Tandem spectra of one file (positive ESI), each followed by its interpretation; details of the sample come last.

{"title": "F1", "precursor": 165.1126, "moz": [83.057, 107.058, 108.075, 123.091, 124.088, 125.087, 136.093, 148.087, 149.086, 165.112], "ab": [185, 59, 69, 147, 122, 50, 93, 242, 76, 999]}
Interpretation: Ion formula C8H13N4+; adduct and structure open. A better scan would help confirm this. Elutes at 7.5 min.

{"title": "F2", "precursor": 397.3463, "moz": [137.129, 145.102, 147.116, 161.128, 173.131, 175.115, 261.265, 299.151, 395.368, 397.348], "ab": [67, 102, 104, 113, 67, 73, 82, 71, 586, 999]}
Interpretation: Ion formula C28H45O+; adduct and structure open. A better scan would help confirm this. Elutes at 6.8 min.

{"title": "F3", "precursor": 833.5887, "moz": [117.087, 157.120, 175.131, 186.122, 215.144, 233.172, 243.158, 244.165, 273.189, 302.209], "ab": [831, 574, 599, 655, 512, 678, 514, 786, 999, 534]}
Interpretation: Ion formula probably C48H83NO8P+. What was isolated is the M+1 isotope of that ion. Estimated probability 0.58. Elutes at 6.5 min.

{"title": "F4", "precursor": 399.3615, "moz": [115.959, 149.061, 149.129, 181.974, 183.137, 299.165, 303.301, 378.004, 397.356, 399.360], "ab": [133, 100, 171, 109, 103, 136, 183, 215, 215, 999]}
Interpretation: Ion formula probably C28H47O+. A better scan would help confirm this. Elutes at 7.0 min.

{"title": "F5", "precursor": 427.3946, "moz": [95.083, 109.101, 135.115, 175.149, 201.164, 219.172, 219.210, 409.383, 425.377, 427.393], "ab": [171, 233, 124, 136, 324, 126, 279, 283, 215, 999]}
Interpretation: Ion formula C30H51O+; adduct and structure open. Elutes at 6.6 min.

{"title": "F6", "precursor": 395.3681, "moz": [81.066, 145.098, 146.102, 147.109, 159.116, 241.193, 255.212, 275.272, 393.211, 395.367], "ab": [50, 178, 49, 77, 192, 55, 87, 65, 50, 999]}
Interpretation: Ion formula probably C29H47+. A better scan would help confirm this. Elutes at 6.7 min.

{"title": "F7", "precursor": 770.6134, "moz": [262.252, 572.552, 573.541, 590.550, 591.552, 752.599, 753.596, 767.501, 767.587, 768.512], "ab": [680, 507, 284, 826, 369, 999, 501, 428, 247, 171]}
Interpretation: C44H84NO9+; most likely C44H83NO9 as [M+H]+. No structure assigned. Likely class: Sphingolipids. Estimated probability 0.82. Elutes at 7.0 min.
Fragment ions: 262.252 C18H32N+; 590.550 C38H72NO3+; 752.599 C44H82NO8+ (loss of H2O)

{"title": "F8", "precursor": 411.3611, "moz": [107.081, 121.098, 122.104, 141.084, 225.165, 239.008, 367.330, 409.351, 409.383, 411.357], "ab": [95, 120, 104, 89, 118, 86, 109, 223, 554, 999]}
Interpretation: Ion formula probably C29H47O+. A better scan would help confirm this. Elutes at 6.6 min.

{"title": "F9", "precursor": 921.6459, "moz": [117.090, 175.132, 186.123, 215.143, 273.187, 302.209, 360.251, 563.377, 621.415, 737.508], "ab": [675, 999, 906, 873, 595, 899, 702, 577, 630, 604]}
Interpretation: Unassigned. Elutes at 6.9 min.

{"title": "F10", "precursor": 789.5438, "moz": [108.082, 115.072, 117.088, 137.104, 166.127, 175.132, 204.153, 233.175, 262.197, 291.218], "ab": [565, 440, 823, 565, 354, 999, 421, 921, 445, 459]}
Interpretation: Ion formula probably C46H78O8P+. This ion alone may not settle the call. Some main peaks are unassigned, so the spectrum may be mixed. Elutes at 6.4 min.

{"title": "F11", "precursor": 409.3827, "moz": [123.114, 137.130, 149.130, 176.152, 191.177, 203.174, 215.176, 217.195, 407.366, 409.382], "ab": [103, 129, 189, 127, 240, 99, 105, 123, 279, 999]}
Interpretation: Ion formula C30H49+; adduct and structure open. Elutes at 6.6 min.

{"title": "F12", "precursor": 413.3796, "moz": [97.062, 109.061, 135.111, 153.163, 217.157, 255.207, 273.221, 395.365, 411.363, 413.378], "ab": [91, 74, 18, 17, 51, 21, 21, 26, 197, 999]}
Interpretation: Ion formula probably C29H49O+. Elutes at 7.2 min.

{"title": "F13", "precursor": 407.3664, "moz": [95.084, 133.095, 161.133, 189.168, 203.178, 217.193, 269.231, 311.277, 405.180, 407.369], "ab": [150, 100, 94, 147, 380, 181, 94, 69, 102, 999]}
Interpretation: Ion formula C30H47+; adduct and structure open. A better scan would help confirm this. Elutes at 6.4 min.

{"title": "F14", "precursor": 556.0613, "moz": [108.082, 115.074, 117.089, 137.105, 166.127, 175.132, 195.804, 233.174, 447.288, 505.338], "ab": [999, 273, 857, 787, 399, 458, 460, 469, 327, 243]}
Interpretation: Fragments with one fitting formula: 108.082 C7H10N+. Elutes at 6.5 min.

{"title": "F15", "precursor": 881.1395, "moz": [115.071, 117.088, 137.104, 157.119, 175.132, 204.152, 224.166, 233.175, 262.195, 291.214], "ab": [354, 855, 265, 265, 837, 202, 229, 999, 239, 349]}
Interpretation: No confident match or formula. Elutes at 6.8 min.

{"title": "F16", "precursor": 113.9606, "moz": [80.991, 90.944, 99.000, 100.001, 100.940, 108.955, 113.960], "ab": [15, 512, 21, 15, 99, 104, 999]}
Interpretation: Likely inorganic or metal-containing ion. Estimated probability 0.80. Elutes at 7.5 min.

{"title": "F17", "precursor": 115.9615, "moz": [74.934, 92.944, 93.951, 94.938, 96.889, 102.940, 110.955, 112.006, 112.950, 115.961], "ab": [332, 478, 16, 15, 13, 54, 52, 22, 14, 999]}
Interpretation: Likely inorganic or metal-containing ion. Estimated probability 0.80. Elutes at 7.5 min.

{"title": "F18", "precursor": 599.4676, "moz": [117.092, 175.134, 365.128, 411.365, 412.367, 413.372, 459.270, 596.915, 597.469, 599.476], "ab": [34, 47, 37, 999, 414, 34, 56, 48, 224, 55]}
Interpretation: C38H63O5+; most likely C38H62O5 as [M+H]+. No structure assigned. Estimated probability 0.75. Elutes at 6.6 min.
Candidates for C38H62O5 [M+H]+, with the chance of each: 0.18 CCC(CCC(C)C1CCC2C3C(=O)C=C4CC(OC(=O)CCCCCCCC(=O)O)CCC4(C)C3CCC12C)C(C)C (in silico); 0.82 not listed
Fragment ions: 175.134 C9H19O3+; 411.365 C29H47O+

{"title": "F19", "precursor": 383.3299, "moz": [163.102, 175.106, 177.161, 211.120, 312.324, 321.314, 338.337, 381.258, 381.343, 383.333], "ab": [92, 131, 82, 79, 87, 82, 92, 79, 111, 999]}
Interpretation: Ion formula probably C27H43O+. A better scan would help confirm this. Elutes at 6.6 min.

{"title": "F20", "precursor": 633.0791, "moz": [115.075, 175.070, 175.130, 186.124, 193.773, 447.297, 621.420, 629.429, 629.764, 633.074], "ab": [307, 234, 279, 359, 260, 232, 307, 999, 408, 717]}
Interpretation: Unknown. Elutes at 7.2 min.

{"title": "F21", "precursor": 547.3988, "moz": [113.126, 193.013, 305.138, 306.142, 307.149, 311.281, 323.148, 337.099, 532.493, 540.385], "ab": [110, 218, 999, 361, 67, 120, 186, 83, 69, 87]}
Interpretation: [M+H]+ of C33H54O6; a weak lead is Tris(2-ethylhexyl)trimellitate, CCCCC(CC)COC(=O)c1ccc(C(=O)OCC(CC)CCCC)c(C(=O)OCC(CC)CCCC)c1 or something close to it. Likely class: Benzene and substituted derivatives. Estimated probability 0.58. Elutes at 7.2 min.
Candidates for C33H54O6 [M+H]+, with the chance of each: 0.42 Tris(2-ethylhexyl)trimellitate, CCCCC(CC)COC(=O)c1ccc(C(=O)OCC(CC)CCCC)c(C(=O)OCC(CC)CCCC)c1; 0.21 trioctyl benzene-1,2,4-tricarboxylate, CCCCCCCCOC(=O)c1ccc(C(=O)OCCCCCCCC)c(C(=O)OCCCCCCCC)c1; 0.05 CCCCCC(C)COC(=O)c1ccc(C(=O)OCCC(C)CCCC)c(C(=O)OCCCCC(C)CC)c1; 0.03 trioctan-2-yl benzene-1,2,4-tricarboxylate, CCCCCCC(C)OC(=O)c1ccc(C(=O)OC(C)CCCCCC)c(C(=O)OC(C)CCCCCC)c1; 0.29 not listed
Fragment ions: 193.013 C9H5O5+; 305.138 C17H21O5+; 307.149 C17H23O5+; 323.148 C17H23O6+

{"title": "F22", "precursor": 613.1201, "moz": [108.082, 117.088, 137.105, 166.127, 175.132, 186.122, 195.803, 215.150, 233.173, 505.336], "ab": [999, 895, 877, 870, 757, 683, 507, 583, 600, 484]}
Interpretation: Likely siloxane background ion. A better scan would help confirm this. Estimated probability 0.93. Elutes at 7.2 min.

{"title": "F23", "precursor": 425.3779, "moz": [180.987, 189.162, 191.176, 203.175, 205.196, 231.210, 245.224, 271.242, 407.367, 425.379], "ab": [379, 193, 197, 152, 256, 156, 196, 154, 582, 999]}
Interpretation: Ion formula C30H49O+; adduct and structure open. Elutes at 6.5 min.

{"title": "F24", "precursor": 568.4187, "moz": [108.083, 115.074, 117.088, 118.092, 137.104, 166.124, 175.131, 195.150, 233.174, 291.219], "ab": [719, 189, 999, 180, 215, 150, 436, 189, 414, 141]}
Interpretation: Fragments with one fitting formula: 166.124 C10H16NO+. Elutes at 6.7 min.

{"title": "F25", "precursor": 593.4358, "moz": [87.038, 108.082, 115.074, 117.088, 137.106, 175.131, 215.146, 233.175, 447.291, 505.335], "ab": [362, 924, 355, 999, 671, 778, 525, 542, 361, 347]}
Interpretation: Fragments with one fitting formula: 108.082 C7H10N+. Elutes at 7.0 min.

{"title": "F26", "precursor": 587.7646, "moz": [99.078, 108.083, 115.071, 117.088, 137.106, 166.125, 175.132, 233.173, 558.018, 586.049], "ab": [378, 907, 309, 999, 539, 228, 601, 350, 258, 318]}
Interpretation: No confident match or formula. Elutes at 6.9 min.

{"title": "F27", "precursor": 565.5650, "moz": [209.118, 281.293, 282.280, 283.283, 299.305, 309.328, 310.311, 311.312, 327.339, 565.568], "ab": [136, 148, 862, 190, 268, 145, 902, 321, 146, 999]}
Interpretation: Likely N-[2-(hexadecanoylamino)ethyl]octadecanamide, CCCCCCCCCCCCCCCCCC(=O)NCCNC(=O)CCCCCCCCCCCCCCC or a close isomer (C36H72N2O2, [M+H]+). Estimated probability 0.72. Elutes at 7.4 min.
Candidates for C36H72N2O2 [M+H]+, with the chance of each: 0.72 N-[2-(hexadecanoylamino)ethyl]octadecanamide, CCCCCCCCCCCCCCCCCC(=O)NCCNC(=O)CCCCCCCCCCCCCCC; 0.28 not listed
Fragment ions: 281.293 C18H37N2+; 282.280 C18H36NO+; 299.305 C18H39N2O+; 309.328 C20H41N2+; 310.311 C20H40NO+; 327.339 C20H43N2O+; 565.568 C36H73N2O2+ precursor

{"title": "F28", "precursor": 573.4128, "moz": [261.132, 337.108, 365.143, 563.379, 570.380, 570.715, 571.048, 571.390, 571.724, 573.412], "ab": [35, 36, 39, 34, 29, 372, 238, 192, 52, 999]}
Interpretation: Unknown. Elutes at 6.6 min.

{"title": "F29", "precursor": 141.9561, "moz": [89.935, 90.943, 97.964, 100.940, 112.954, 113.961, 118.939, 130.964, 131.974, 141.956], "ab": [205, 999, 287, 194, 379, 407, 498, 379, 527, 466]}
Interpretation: Likely inorganic or metal-containing ion. Estimated probability 0.80. Elutes at 7.6 min.

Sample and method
Sample origin: Homo sapiens
MS platform: maXis
Study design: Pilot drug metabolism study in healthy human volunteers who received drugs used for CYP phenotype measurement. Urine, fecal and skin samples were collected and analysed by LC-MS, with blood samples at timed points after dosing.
Clinical group: healthy
Material: skin
Title: DrugMetabolism
Repository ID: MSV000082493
